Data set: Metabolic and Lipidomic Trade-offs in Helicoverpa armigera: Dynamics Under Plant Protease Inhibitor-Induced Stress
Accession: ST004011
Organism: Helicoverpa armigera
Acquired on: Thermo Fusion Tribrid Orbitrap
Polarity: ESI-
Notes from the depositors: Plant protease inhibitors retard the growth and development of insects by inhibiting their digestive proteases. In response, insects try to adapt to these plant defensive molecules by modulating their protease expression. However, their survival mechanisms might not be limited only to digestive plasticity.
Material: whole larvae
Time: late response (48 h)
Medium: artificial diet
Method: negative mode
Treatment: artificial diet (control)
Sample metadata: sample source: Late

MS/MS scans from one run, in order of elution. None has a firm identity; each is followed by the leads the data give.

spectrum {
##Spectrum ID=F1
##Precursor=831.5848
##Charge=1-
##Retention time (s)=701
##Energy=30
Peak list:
102.9566/0.16 = HNaO3P-
112.9852/0.13 = C2H2NaO4-
115.1038/0.06
145.9835/0.06
152.9249/0.07
168.0436/0.08
196.0520/0.07
277.2173/0.11 = C18H29O2-
278.2206/0.08
279.2333/1.00 = C18H31O2-
280.2364/1.00
281.1297/0.07
281.2358/0.14
281.2480/0.63 = C18H33O2-
282.2523/0.93
283.2530/0.41
284.2557/0.13
296.0418/0.07
363.0147/0.07
540.0397/0.07
629.4415/0.07
771.5673/0.24
}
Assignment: Best ion formula, uncertain: C42H85N2NaO10P-. This ion alone may not settle the call. (p = 0.59)

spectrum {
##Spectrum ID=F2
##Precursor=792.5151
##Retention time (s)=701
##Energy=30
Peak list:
78.9588/0.10 = O3P-
168.0428/0.37
169.0456/0.02
241.2174/0.02
255.2327/0.08 = C16H31O2-
277.2171/0.65 = C18H29O2-
279.2327/0.45 = C18H31O2-
281.2482/0.05 = C18H33O2-
282.2516/0.02
293.1882/0.02
301.2178/0.02
446.3054/0.03
462.2978/0.04
464.3143/0.05
543.6016/0.02
721.1427/0.02
724.5277/0.08
731.5696/0.04
732.5739/1.00
732.6483/0.05
790.2227/0.03
}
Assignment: The ion is C42H76NNaO9P-. This ion alone may not settle the call. (p = 0.97) The spectrum may be mixed.

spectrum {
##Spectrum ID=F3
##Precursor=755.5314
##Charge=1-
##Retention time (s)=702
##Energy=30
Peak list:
78.9588/0.04 = O3P-
133.0598/0.02
140.0116/0.19
148.8079/0.04
148.8158/0.06
148.8237/0.06
148.8324/0.12
148.8411/0.07
148.8491/0.05
148.8578/0.03
277.2180/0.03
279.2327/0.04 = C18H31O2-
353.2248/0.03
379.0282/0.02
572.0800/0.03
687.5445/1.00
}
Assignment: Likely the lipid PE-Cer 36:1;O2 (C38H77N2O6P, [M-H+HCOONa]-). This ion alone may not settle the call. (p = 0.78)

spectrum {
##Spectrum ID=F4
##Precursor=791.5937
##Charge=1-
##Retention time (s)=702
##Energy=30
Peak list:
78.9589/0.08 = O3P-
122.9851/0.02
168.0429/0.45 = C4H11NO4P-
239.2018/0.02
241.2166/0.04 = C15H29O2-
267.2328/0.02
281.2488/0.07 = C18H33O2-
282.2523/0.05
731.5706/1.00 = C40H80N2O7P-
}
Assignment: Tentatively the lipid SM 36:1;O3 (C41H83N2O7P, [M+HCOO]-). (p = 0.66)

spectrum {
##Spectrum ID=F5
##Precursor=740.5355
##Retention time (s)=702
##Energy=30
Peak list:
140.0116/0.03
196.0378/0.03
277.2171/0.18
279.2327/1.00
281.2484/0.53 = C18H33O2-
283.2638/0.07 = C18H35O2-
478.2946/0.03
}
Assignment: Best ion formula, uncertain: C39H73F3NO8-. This ion alone may not settle the call. (p = 0.56)

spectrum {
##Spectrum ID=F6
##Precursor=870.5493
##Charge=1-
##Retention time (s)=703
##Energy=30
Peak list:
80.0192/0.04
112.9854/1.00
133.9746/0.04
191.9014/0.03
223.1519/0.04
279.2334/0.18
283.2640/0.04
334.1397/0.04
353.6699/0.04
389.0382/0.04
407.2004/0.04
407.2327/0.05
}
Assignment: Best ion formula, uncertain: C46H81NO12P-. This scan alone may not settle the call. Some main peaks are unassigned, so the spectrum may be mixed.

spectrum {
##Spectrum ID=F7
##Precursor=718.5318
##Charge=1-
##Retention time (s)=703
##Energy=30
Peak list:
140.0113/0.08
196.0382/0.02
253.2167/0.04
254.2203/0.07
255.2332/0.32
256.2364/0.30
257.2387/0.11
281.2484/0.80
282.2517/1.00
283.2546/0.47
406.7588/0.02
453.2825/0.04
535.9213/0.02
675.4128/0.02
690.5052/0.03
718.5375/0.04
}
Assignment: The ion is C39H75NO8P-. Likely class: Glycerophospholipids. The selected precursor is its M+2 isotope peak. (p = 0.90)

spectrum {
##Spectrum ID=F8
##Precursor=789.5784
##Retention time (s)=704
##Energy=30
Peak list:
78.9585/0.15 = O3P-
79.9772/0.05
94.9944/0.05
122.9848/0.06 = C2H4O4P-
145.8158/0.06
148.8071/0.07
148.8153/0.11
148.8252/0.16
148.8353/0.23
148.8449/0.10
148.8540/0.08
151.9563/0.05
152.9956/0.25 = C3H6O5P-
168.0430/0.57 = C4H11NO4P-
177.1065/0.05
230.0810/0.05
270.2285/0.05
281.2487/0.15 = C18H33O2-
282.2515/0.10
283.2638/0.38 = C18H35O2-
284.2672/0.23
317.1148/0.05
322.9295/0.05
419.2569/0.24
420.2601/0.12
437.2660/0.09 = C21H42O7P-
702.5156/0.08
729.5549/1.00 = C40H78N2O7P-
}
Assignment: Best ion formula, uncertain: C42H82N2O9P-. (p = 0.76) The spectrum may be mixed.

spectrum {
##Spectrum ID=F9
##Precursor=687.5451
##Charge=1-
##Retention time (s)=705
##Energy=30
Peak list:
78.9588/0.08 = O3P-
140.0116/0.36 = C2H7NO4P-
365.2208/0.01
687.5444/1.00 = C38H76N2O6P- (precursor)
}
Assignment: Likely formula C38H77N2O6P ([M-H]-, ion C38H76N2O6P-). Likely class: Organic phosphoric acids and derivatives. (p = 0.84)

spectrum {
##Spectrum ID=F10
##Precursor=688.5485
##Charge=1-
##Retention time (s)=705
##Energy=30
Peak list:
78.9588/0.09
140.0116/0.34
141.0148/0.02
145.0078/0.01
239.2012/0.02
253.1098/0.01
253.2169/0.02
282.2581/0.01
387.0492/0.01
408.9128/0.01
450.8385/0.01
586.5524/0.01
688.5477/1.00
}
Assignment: Likely the lipid PE-Cer 36:1;O2 (C38H77N2O6P, [M-H]-). The selected precursor is its M+1 isotope peak. (p = 0.87)

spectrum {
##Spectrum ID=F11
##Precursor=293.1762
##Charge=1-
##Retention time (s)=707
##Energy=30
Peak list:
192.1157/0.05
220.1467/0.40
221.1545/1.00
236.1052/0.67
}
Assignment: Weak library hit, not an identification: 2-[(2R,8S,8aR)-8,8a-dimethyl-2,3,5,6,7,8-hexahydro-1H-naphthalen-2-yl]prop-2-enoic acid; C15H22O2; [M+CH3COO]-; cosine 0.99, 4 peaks. Candidate ion formulas, none certain: C17H25O4- (100% of fragment height).

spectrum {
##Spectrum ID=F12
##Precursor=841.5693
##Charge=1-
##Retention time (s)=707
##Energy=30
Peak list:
111.0123/0.04
112.9854/1.00 = C2H2NaO4-
194.1715/0.05
241.2929/0.04
329.1738/0.04
352.9777/0.05
406.6718/0.05
406.7005/0.06
640.2356/0.05
713.5591/0.25
}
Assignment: Best ion formula, uncertain: C43H83N2NaO10P-. This ion alone may not settle the call. (p = 0.65)

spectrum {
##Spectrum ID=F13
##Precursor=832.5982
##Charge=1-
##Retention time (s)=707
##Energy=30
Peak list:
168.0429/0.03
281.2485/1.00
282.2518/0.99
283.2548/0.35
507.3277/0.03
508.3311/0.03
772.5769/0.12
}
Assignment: Likely formula C44H84NO8P ([M+HCOO]-, ion C45H85NO10P-). Likely class: Glycerophospholipids. The selected precursor is its M+2 isotope peak. (p = 0.85)

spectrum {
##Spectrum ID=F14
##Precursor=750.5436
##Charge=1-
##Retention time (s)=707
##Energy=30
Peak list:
99.9510/0.06
112.8428/0.05
162.9445/0.05 = C3O6P-
257.2271/0.36 = C19H29-
277.2171/0.46 = C18H29O2-
279.2329/0.25 = C18H31O2-
288.2531/0.06 = C16H34NO3-
299.2510/0.06
301.2169/1.00 = C20H29O2-
303.2335/0.33 = C20H31O2-
448.3206/0.10 = C23H47NO5P-
466.3296/0.36 = C23H49NO6P-
690.5621/0.19
}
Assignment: Likely the lipid PE O-38:5 (C43H78NO7P, [M-H]-). (p = 0.89)

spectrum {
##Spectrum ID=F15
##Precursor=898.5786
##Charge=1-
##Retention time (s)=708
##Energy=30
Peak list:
112.9854/1.00 = C2H2NaO4-
281.2486/0.06 = C18H33O2-
}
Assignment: Best ion formula, uncertain: C46H86NNaO12P-. This ion alone may not settle the call. (p = 0.55)

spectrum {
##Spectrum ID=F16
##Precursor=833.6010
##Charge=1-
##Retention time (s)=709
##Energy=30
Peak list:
102.9563/0.04
168.0427/0.02
281.2484/0.80 = C18H33O2-
282.2519/1.00
283.2548/0.52
284.2574/0.15
508.3307/0.03
509.3355/0.02
773.5793/0.12 = C42H82N2O8P-
}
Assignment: Best ion formula, uncertain: C44H86N2O10P-. This ion alone may not settle the call. (p = 0.88)

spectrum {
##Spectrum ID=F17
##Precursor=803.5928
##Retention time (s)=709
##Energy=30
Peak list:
78.9586/0.03
168.0429/0.19 = C4H11NO4P-
224.0693/0.03
253.2169/0.03
255.2328/0.39 = C16H31O2-
256.2363/0.22
279.2327/1.00 = C18H31O2-
280.2362/0.68
281.2490/0.05 = C18H33O2-
282.2517/0.02
480.3098/0.04 = C23H47NO7P-
481.3132/0.03
743.5714/0.31 = C41H80N2O7P-
}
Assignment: Best ion formula, uncertain: C43H84N2O9P-. (p = 0.61)

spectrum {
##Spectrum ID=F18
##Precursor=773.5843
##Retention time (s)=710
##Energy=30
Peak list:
78.9588/0.04
168.0429/0.22 = C4H11NO4P-
713.5599/1.00 = C40H78N2O6P-
}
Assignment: Likely formula C41H81N2O6P ([M+HCOO]-, ion C42H82N2O8P-). Likely class: Sphingolipids. (p = 0.96)

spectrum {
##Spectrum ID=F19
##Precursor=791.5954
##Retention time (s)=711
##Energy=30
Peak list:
78.9585/0.09 = O3P-
106.0832/0.03
153.8058/0.03
168.0429/0.45 = C4H11NO4P-
215.9689/0.03
241.2166/0.03
248.2485/0.03
255.2618/0.03
258.9118/0.03
281.2483/0.07 = C18H33O2-
282.2521/0.07
301.0956/0.03
404.6779/0.03
406.7767/0.03
512.0418/0.03
643.2250/0.03
731.4943/0.04
731.5699/1.00 = C40H80N2O7P-
}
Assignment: Tentatively the lipid SM 36:1;O3 (C41H83N2O7P, [M+HCOO]-). (p = 0.65)
